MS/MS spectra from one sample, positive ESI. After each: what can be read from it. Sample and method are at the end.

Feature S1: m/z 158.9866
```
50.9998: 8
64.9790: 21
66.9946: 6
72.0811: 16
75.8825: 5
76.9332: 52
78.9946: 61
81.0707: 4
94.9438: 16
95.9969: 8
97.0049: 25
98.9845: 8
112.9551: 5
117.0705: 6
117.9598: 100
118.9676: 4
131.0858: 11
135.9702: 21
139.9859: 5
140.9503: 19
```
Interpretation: Reads as inorganic or metal-containing ion. The spectrum may be mixed. It comes off at 17.3 min. Collision energy 40.

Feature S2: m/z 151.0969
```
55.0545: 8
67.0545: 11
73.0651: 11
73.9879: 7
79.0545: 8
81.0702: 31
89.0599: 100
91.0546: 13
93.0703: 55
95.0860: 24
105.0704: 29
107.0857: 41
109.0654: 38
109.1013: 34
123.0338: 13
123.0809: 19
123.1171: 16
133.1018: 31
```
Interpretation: Ion C6H15O4+, likely [M+H]+ of C6H14O4; structure open. It comes off at 17.3 min. Collision energy 40.

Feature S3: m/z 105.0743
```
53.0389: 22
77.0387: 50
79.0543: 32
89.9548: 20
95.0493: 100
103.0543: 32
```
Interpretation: No confident formula. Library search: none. The spectrum may be mixed. It comes off at 17.3 min. Collision energy 40.

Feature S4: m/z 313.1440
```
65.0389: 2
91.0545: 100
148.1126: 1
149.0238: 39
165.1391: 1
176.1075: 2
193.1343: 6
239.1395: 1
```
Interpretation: Likely Benzyl butyl phthalate, CCCCOC(=O)c1ccccc1C(=O)OCc1ccccc1 or a close isomer (C19H20O4, [M+H]+). It comes off at 17.3 min. Collision energy 40.
Annotated peaks: m/z 91.0545 C7H7+; m/z 149.0238 C8H5O3+
Possible structures for C19H20O4 [M+H]+ (probability): Benzyl butyl phthalate, CCCCOC(=O)c1ccccc1C(=O)OCc1ccccc1 (0.86); other (0.14)

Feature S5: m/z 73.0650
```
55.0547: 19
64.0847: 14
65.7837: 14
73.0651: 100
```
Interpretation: Ion formula C4H9O+; adduct and structure open. Another ion of the same compound would help confirm this. It comes off at 17.3 min. Collision energy 40.

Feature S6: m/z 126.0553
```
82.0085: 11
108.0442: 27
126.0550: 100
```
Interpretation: Ion formula C6H8NO2+; adduct and structure open. A better scan would help confirm this. It comes off at 17.3 min. Collision energy 40.
Annotated peaks: m/z 108.0442 C6H6NO+ (loss of H2O); m/z 126.0550 C6H8NO2+ precursor
Possible structures for C6H7NO2 [M+H]+ (probability): 3-Hydroxypyridine-2-methanol, OCc1ncccc1O (0.07); 6-(hydroxymethyl)pyridin-3-ol, OCc1ccc(O)cn1 (0.03); other (0.90)

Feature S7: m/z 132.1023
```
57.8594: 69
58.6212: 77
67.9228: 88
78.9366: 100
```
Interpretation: Ion formula C6H14NO2+; adduct and structure open. Another ion of the same compound would help confirm this. Some main peaks are unassigned, so the spectrum may be mixed. It comes off at 17.3 min. Collision energy 40.

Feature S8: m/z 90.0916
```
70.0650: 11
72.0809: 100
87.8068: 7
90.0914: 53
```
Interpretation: Ion formula C4H12NO+; adduct and structure open. Likely class: Organonitrogen compounds. Possibly formed in the source. It comes off at 17.3 min. Collision energy 40.
Annotated peaks: m/z 72.0809 C4H10N+ (loss of H2O); m/z 90.0914 C4H12NO+ precursor

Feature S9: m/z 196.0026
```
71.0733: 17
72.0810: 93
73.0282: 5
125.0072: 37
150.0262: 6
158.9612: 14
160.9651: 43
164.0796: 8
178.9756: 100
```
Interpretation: Reads as inorganic or metal-containing ion. It comes off at 17.3 min. Collision energy 40.

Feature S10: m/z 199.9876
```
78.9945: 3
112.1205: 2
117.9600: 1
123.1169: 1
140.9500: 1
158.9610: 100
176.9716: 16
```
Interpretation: Best ion formula, uncertain: C3H8NO5P2+. It comes off at 17.3 min. Collision energy 40.
Annotated peaks: m/z 158.9610 CH5O5P2+ (loss of C2H3N)

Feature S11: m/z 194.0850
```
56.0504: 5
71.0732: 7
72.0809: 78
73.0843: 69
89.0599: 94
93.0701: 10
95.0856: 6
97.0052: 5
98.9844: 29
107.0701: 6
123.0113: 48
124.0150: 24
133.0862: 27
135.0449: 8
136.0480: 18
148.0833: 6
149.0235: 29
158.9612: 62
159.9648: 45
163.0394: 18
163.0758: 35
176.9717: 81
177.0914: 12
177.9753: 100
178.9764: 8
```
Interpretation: Ion formula C7H16NO3S+; adduct and structure open. Another ion of the same compound would help confirm this. Some main peaks are unassigned, so the spectrum may be mixed. The spectrum may be mixed. It comes off at 17.3 min. Collision energy 40.

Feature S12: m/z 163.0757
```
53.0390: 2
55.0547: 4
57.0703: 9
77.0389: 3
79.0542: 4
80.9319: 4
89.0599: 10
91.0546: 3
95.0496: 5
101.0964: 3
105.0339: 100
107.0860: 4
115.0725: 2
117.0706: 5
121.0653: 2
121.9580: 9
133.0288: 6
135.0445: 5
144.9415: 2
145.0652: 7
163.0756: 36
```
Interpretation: [M+H]+ of C10H10O2, probably Allyl benzoate, C=CCOC(=O)c1ccccc1. Likely class: Benzene and substituted derivatives. The spectrum may be mixed. It comes off at 17.3 min. Collision energy 40.
Annotated peaks: m/z 79.0542 C6H7+ (piece *c1ccccc1); m/z 95.0496 C6H7O+ (loss of C4H4O); m/z 105.0339 C7H5O+ benzoyl; m/z 117.0706 C9H9+ (loss of CH2O2); m/z 133.0288 C8H5O2+ (loss of C2H6); m/z 135.0445 C8H7O2+ (loss of C2H4); m/z 145.0652 C10H9O+ (loss of H2O); m/z 163.0756 C10H11O2+ precursor
Possible structures for C10H10O2 [M+H]+ (probability): Allyl benzoate, C=CCOC(=O)c1ccccc1 (0.73); Benzoylacetone, CC(=O)CC(=O)c1ccccc1 (0.09); other (0.18)

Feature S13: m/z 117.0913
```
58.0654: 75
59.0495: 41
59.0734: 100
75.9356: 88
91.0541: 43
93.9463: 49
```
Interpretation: Best ion formula, uncertain: C6H13O2+. Possibly formed in the source. Some main peaks are unassigned, so the spectrum may be mixed. It comes off at 17.3 min. Collision energy 40.

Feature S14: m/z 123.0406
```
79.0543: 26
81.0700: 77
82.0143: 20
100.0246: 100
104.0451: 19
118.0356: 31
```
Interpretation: Probably not a sample metabolite as such: magnesium adduct ion, MgC4H7N2O+. It comes off at 17.3 min. Collision energy 40.

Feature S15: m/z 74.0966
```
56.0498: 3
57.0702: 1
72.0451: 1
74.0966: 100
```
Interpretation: Ion formula C4H12N+; adduct and structure open. The spectrum may be mixed. It comes off at 17.3 min. Collision energy 40.

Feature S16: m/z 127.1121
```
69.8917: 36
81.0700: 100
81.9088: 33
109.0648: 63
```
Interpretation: Ion formula C8H15O+; adduct and structure open. The spectrum may be mixed. It comes off at 17.3 min. Collision energy 40.

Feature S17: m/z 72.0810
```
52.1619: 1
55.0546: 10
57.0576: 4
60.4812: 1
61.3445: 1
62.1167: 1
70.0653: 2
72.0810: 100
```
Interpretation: Ion C4H10N+, likely [M+H]+ of C4H9N; structure open. It comes off at 17.3 min. Collision energy 40.
Annotated peaks: m/z 55.0546 C4H7+ (loss of NH3); m/z 72.0810 C4H10N+ precursor
Possible structures for C4H9N [M+H]+ (probability): Pyrrolidine, C1CCNC1 (0.20); N-methylprop-2-en-1-amine, C=CCNC (0.04); other (0.76)

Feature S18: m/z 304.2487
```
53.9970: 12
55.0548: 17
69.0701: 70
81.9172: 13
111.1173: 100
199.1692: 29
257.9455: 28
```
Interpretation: Likely 2,2,4-Trimethyl-1,3-pentadienol diisobutyrate, CC(C)C(=O)OCC(C)(C)C(OC(=O)C(C)C)C(C)C or a close isomer (C16H30O4, [M+NH4]+). Likely class: Carboxylic acids and derivatives. It comes off at 17.3 min. Collision energy 40.
Annotated peaks: m/z 55.0548 C4H7+; m/z 69.0701 C5H9+; m/z 111.1173 C8H15+; m/z 199.1692 C12H23O2+
Possible structures for C16H30O4 [M+NH4]+ (probability): 2,2,4-Trimethyl-1,3-pentadienol diisobutyrate, CC(C)C(=O)OCC(C)(C)C(OC(=O)C(C)C)C(C)C (0.44); other (0.56)

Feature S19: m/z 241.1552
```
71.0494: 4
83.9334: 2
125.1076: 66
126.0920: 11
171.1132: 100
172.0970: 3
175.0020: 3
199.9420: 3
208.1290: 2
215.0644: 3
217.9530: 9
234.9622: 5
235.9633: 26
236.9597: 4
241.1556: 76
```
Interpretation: Best ion formula, uncertain: C12H21N2O3+. It comes off at 17.4 min. Collision energy 40.
Annotated peaks: m/z 125.1076 C7H13N2+; m/z 126.0920 C7H12NO+; m/z 171.1132 C8H15N2O2+ (loss of C4H6O); m/z 241.1556 C12H21N2O3+ precursor

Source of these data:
Mass spectrometer: Thermo Q Exactive HF-X Orbitrap
Run type: pooled QC
Method: positive ion data-dependent MS/MS
Run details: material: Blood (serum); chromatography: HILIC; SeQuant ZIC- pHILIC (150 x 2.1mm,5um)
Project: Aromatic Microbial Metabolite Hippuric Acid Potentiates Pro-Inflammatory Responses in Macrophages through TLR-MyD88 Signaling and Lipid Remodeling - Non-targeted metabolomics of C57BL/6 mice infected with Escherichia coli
